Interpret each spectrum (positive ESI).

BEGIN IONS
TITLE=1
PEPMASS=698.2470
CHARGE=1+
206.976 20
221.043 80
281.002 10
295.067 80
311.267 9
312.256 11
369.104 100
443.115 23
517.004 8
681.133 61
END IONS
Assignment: Reads as siloxane background ion. A better scan would help confirm this. Retention time: 3785 s.

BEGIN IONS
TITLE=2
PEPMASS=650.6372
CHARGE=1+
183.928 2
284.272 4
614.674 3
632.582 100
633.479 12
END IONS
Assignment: Ion formula C42H84NO3+; adduct and structure open. A better scan would help confirm this. Much of the strong signal is not assigned to this ion. Retention time: 3777 s.

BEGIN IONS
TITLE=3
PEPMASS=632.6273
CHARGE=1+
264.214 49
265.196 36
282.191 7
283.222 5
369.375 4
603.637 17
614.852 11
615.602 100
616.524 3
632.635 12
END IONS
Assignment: Ion formula C42H82NO2+; adduct and structure open. A better scan would help confirm this. Retention time: 3774 s.

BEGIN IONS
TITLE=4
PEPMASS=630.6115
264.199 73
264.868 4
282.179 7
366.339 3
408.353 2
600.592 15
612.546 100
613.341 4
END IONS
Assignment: Ion formula C42H80NO2+; adduct and structure open. A better scan would help confirm this. Much of the strong signal is not assigned to this ion. Retention time: 3786 s.

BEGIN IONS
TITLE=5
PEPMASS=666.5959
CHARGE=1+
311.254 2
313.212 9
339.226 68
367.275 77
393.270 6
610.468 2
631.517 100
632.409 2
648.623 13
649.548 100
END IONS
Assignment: Ion formula C41H80NO5+; adduct and structure open. A better scan would help confirm this. Much of the strong signal is not assigned to this ion. Retention time: 3784 s.

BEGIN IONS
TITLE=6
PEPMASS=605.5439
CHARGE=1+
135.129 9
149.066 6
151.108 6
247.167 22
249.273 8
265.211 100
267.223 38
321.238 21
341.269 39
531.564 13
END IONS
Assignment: Ion formula C39H73O4+; adduct and structure open. A better scan would help confirm this. Retention time: 3784 s.

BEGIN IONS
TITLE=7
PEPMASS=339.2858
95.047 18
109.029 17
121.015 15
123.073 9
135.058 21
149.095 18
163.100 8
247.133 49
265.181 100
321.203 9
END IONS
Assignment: Ion formula C21H39O3+; adduct and structure open. A better scan would help confirm this. Much of the strong signal is not assigned to this ion. Retention time: 3777 s.

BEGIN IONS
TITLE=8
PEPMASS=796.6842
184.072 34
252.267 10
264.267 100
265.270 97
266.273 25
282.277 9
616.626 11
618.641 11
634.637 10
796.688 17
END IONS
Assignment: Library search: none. No formula scored well. Losses from the precursor: C6H10O5 to 634.637, C6H12O6 to 616.626. Retention time: 3773 s.

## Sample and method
Organism: Mus musculus
Sample metadata: method: LC-MS/MS lipidomics, HSS T3 column, Velos Orbitrap, positive mode; strain: C57BL/6J; material: lung
Study: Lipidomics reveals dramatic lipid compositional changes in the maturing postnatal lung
Keywords: lipidomics, metabolomics, lung, development, proteomics
Repository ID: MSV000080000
